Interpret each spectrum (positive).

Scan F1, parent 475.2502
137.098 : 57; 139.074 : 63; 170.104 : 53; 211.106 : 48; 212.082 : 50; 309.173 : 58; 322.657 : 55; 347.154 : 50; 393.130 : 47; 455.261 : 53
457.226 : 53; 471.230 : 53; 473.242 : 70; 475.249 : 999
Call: Ion formula probably C21H40NaO10+. Another ion of the same compound would help confirm this. Retention time: 3.6 min.

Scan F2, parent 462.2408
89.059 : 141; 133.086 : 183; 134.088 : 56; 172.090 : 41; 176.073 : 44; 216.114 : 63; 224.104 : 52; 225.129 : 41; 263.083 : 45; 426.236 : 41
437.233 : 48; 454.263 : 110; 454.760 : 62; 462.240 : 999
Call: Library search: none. No confident formula. By mass alone: 133.086 C6H13O3+. Retention time: 3.1 min.

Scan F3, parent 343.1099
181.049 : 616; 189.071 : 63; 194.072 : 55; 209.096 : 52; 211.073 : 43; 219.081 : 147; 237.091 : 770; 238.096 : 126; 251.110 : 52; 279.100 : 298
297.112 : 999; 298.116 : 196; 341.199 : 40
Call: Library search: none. Formula candidates: C19H20O4P+, score 0.89. Under C19H20O4P+: fragments: 219.081 C16H11O+, 209.096 C15H13O+. Retention time: 2.7 min.

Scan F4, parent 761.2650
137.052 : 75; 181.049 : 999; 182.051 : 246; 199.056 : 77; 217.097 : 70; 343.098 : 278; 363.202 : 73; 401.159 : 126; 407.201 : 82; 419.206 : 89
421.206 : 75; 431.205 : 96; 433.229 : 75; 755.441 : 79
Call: C37H45O17+; most likely C37H44O17 as [M+H]+. No structure assigned. Class: Lignan glycosides. A better scan would help confirm this. Retention time: 3.4 min.
Peak assignments: 181.049: C9H9O4+ | 363.202: C17H31O8+ | 401.159: C22H25O7+ | 407.201: C29H27O2+ | 419.206: C23H31O7+ | 421.206: C19H33O10+ | 431.205: C24H31O7+
Structure candidates for C37H44O17 [M+H]+, most likely first: COc1cc(C(=O)OCC2OC(Oc3c(OC)cc(C4OCC5C(c6cc(OC)c(O)c(OC)c6)OCC45)cc3OC)C(O)C(O)C2O)cc(OC)c1O (in silico): 0.19 | none of these: 0.81

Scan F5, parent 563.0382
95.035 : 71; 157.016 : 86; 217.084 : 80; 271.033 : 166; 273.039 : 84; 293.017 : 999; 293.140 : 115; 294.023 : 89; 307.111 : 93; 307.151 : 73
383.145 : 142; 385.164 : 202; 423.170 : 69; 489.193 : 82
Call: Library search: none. No confident formula. By mass alone: 95.035 C3H3N4+. Retention time: 2.2 min.

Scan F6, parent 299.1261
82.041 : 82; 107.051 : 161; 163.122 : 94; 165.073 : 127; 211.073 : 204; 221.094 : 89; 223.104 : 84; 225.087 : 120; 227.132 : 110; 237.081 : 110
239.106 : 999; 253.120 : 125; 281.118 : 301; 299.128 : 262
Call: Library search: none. No confident formula. Precursor loses CH2O2 to 253.120. By mass alone: 163.122 C10H15N2+. Retention time: 3.3 min.

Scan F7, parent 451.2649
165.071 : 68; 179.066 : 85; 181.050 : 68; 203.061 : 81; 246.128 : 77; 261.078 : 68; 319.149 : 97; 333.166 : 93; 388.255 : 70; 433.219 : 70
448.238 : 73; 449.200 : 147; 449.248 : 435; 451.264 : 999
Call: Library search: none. No confident formula. Retention time: 3.4 min.

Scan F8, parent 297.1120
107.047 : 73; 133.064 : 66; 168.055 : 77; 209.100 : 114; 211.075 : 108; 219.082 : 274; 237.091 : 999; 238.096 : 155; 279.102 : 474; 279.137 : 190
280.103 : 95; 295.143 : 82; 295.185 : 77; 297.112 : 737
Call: C18H17O4+; most likely C18H16O4 as [M+H]+. No structure assigned. A better scan would help confirm this. Retention time: 2.7 min.
Peak assignments: 133.064: C9H9O+ loss of C9H8O3 | 211.075: C14H11O2+ loss of C4H6O2 | 237.091: C16H13O2+ loss of C2H4O2 | 279.102: C18H15O3+ loss of H2O | 297.112: precursor
